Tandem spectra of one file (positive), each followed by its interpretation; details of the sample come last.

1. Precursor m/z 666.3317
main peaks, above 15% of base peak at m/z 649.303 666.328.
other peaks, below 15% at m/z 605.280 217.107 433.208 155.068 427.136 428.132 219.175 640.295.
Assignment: Likely formula C30H48O15 ([M+NH4]+, ion C30H52NO15+). Class: Carboxylic acids and derivatives. Retention time: 32 s.
Chance of each structure for C30H48O15 [M+NH4]+: O=C1CCCCC(=O)OCCOCCOC(=O)CCCCC(=O)OCCOCCOC(=O)CCCCC(=O)OCCOCCO1 (in silico) 20% | something else 80%
Peak assignments: 666.328: C30H52NO15+ precursor | 649.303: C30H49O15+ (loss of NH3) | 605.280: C28H45O14+ (loss of C2H7NO) | 433.208: C20H33O10+ | 217.107: C10H17O5+

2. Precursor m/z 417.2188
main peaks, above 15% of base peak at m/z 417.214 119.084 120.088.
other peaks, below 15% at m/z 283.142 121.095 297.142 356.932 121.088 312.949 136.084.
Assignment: Not annotated. Retention time: 38 s.

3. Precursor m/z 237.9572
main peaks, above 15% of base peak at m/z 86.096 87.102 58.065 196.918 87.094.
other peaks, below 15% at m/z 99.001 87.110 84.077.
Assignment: No confident match or formula. Retention time: 40 s.

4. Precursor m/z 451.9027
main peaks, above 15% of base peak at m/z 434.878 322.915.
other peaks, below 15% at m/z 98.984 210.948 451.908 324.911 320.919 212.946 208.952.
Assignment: Reads as inorganic or metal-containing ion. Retention time: 47 s.

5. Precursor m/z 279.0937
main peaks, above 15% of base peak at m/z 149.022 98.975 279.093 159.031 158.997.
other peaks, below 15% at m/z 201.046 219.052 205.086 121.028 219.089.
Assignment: Ion formula C18H16OP+; adduct and structure open. Much of the strong signal is not assigned to this ion. Retention time: 63 s.

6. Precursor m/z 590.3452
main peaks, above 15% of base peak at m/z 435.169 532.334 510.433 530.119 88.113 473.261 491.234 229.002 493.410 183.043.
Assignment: By mass alone: 88.113 C5H14N+. Retention time: 109 s.

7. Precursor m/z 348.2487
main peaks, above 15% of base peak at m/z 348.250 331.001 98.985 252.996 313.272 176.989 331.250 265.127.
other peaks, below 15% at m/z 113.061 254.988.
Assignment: Best ion formula, uncertain: C19H35NNaO3+. Another ion of the same compound would help confirm this. Retention time: 138 s.

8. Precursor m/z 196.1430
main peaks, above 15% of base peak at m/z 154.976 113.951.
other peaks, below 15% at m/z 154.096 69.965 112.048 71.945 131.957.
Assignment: Mass differences fit C3H6 to 154.096. By mass alone: 154.096 C7H12N3O+. Retention time: 160 s.

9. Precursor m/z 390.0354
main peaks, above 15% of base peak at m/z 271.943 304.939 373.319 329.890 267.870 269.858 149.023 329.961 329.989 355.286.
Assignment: Reads as inorganic or metal-containing ion. Retention time: 237 s.

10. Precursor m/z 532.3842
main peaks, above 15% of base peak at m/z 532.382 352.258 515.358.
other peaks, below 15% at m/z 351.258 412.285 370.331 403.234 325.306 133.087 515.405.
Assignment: Mass differences fit NH3 to 515.358, C6H10O5 to 370.331. Retention time: 258 s.

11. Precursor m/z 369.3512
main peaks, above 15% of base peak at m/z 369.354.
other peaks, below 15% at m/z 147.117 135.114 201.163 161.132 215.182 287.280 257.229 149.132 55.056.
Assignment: By mass alone: 161.132 C12H17+, 149.132 C11H17+, 147.117 C11H15+. Retention time: 367 s.

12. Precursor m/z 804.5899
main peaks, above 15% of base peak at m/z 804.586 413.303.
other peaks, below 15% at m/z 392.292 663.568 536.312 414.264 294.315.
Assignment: Tentatively the lipid PE O-42:7 (C47H82NO7P, [M+H]+). Retention time: 447 s.
Peak assignments: 804.586: C47H83NO7P+ precursor | 536.312: C29H47NO6P+ | 414.264: C25H36NO4+

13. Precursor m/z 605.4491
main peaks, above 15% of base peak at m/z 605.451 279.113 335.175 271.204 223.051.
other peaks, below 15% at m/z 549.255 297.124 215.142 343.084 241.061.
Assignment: Best ion formula, uncertain: C35H66KO5+. Retention time: 452 s.
Peak assignments: 605.451: C35H66KO5+ precursor | 297.124: C17H22KO2+ | 279.113: C17H20KO+ | 271.204: C19H27O+ | 241.061: C13H14KO2+ | 223.051: C13H12KO+ | 215.142: C15H19O+

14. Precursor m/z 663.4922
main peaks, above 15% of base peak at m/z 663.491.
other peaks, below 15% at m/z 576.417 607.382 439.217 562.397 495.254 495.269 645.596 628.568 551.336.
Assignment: Best ion formula, uncertain: C41H68NaO5+. Another ion of the same compound would help confirm this. Retention time: 452 s.

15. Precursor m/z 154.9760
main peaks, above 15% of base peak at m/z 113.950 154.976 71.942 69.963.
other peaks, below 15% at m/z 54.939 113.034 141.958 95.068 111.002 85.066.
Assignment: Reads as inorganic or metal-containing ion. Retention time: 497 s.

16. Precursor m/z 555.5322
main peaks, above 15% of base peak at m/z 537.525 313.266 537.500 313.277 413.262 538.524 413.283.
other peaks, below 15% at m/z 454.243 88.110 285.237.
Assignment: Best ion formula, uncertain: C35H71O4+. Retention time: 507 s.

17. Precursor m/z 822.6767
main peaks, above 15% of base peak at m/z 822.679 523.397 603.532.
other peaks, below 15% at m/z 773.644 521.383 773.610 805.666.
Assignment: Likely formula C49H88O8 ([M+NH4]+, ion C49H92NO8+). Class: Glycerolipids. Retention time: 524 s.
Peak assignments: 822.679: C49H92NO8+ precursor | 603.532: C39H71O4+ | 523.397: C31H55O6+ | 521.383: C31H53O6+

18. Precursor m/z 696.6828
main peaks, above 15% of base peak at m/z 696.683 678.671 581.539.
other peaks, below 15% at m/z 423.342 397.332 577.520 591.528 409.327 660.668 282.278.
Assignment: Likely formula C44H89NO4 ([M+H]+, ion C44H90NO4+). Retention time: 546 s.

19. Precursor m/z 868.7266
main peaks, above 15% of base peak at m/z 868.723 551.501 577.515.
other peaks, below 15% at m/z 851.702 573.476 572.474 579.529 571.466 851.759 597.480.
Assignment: Best ion formula, uncertain: C55H96NO6+. The selected precursor is its M+2 isotope peak. Retention time: 578 s.

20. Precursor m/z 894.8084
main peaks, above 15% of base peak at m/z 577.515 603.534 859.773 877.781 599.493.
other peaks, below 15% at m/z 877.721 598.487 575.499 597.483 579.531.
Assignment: Mass differences fit NH3 to 877.781, H2O + NH3 to 859.773. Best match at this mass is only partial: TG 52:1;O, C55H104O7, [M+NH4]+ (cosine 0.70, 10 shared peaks). Retention time: 580 s.

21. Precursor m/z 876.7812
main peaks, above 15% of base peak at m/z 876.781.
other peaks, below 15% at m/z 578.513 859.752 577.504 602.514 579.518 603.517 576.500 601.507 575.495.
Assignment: Mass differences fit NH3 to 859.752. Retention time: 617 s.

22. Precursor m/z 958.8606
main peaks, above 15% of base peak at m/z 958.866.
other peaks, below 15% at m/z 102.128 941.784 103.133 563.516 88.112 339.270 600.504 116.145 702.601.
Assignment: By mass alone: 102.128 C6H16N+, 88.112 C5H14N+. Retention time: 618 s.

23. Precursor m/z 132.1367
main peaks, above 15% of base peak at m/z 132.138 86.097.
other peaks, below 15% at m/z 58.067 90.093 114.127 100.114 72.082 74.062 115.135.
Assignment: By mass alone: 114.127 C7H16N+, 86.097 C5H12N+. Often a marker: 86.097 (leucine or isoleucine immonium); isomers are possible. Retention time: 696 s.

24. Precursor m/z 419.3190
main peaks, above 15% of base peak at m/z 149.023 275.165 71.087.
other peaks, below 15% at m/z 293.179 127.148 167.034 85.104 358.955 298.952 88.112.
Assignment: By mass alone: 127.148 C9H19+, 88.112 C5H14N+. Retention time: 744 s.

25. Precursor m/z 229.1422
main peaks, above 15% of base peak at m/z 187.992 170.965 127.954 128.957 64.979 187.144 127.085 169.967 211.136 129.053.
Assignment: Best ion formula, uncertain: C12H21O4+. The call may need more than this one scan. Much of the strong signal is not assigned to this ion. Retention time: 863 s.

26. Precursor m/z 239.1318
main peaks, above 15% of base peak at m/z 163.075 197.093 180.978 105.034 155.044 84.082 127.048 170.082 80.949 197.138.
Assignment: No confident match or formula. Retention time: 1063 s.

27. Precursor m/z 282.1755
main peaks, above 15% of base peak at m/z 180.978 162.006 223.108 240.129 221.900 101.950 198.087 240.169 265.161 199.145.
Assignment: Mass differences fit C3H6 to 240.129. Retention time: 1072 s.

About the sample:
Species: Homo sapiens
Material: plasma
Project: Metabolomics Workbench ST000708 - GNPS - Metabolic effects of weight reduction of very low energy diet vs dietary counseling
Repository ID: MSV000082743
